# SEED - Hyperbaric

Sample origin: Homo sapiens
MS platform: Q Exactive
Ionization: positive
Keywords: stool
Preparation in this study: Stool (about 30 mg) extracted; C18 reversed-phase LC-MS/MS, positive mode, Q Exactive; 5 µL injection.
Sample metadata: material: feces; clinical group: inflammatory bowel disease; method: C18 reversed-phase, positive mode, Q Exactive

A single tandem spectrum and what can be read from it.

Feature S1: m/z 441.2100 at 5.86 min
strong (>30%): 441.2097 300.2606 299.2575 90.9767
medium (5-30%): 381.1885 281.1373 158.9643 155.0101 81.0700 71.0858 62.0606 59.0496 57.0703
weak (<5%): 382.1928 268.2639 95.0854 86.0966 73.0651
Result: Precursor loses C2H4O2 to 381.1885. Fragments with one fitting formula: 81.0700 C6H9+, 71.0858 C5H11+, 62.0606 C2H8NO+, 59.0496 C3H7O+, 57.0703 C4H9+.
